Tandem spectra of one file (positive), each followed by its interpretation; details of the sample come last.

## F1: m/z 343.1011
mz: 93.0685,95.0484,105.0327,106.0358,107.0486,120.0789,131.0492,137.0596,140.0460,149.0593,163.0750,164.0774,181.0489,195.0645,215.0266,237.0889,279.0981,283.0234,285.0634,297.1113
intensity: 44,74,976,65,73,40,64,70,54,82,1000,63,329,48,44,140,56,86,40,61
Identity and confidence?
Tentatively COc1cc(C(=O)OCC2OC(O)C(O)C(O)C2O)cc(OC)c1O or a related isomer (C15H20O10, [M+H-H2O]+). This scan alone may not settle the call. Observed at 3.8 min.
Candidates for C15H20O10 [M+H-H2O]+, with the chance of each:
24% COc1cc(C(=O)OCC2OC(O)C(O)C(O)C2O)cc(OC)c1O
7% Benzoic acid + 1O, 2MeO, O-Hex, COc1cc(C(=O)OC2OC(CO)C(O)C(O)C2O)cc(OC)c1O
4% COc1cc(C(=O)OC2C(O)OC(CO)C(O)C2O)cc(OC)c1O
3% COc1cc(C(=O)OC2C(O)C(O)OC(CO)C2O)cc(OC)c1O (in silico)
62% not listed
Peak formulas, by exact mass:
m/z 195.0645 C10H11O4+
m/z 181.0489 C9H9O4+
m/z 163.0750 C10H11O2+
m/z 149.0593 C9H9O2+
m/z 137.0596 C8H9O2+
m/z 131.0492 C9H7O+
m/z 107.0486 C7H7O+
m/z 105.0327 C7H5O+
m/z 95.0484 C6H7O+
m/z 93.0685 C7H9+

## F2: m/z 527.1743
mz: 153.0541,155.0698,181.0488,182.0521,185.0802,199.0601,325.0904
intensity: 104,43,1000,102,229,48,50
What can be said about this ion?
Tentatively COc1cc(C(=O)OCC2OC(Oc3cc(OC)c(OC)c(OC)c3)C(O)C(O)C2O)cc(OC)c1O or a related isomer (C24H30O13, [M+H]+). Likely class: Tannins. Observed at 3.8 min.
Candidates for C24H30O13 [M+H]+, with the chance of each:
12% COc1cc(C(=O)OCC2OC(Oc3cc(OC)c(OC)c(OC)c3)C(O)C(O)C2O)cc(OC)c1O
4% COc1cc(OC)c(OC2OC(COC(=O)c3cc(OC)c(O)c(OC)c3)C(O)C(O)C2O)c(OC)c1 (in silico)
84% not listed
Peak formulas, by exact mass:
m/z 325.0904 C15H17O8+
m/z 199.0601 C9H11O5+
m/z 185.0802 C9H13O4+
m/z 181.0488 C9H9O4+
m/z 155.0698 C8H11O3+
m/z 153.0541 C8H9O3+

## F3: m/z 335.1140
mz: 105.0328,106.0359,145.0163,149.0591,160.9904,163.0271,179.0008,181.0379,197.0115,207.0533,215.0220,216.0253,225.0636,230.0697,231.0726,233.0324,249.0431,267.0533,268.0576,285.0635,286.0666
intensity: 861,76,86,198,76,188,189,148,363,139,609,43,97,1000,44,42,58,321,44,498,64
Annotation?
Reads as metal adduct ion. Observed at 3.7 min.

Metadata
Species: Homo sapiens
Instrument: maXis
Preparation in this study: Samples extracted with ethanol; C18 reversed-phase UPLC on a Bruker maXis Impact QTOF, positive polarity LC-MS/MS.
Clinical group: healthy late preterm infant
Method: C18 RP-UPLC maXis Impact positive mode
Material: oral cavity swab
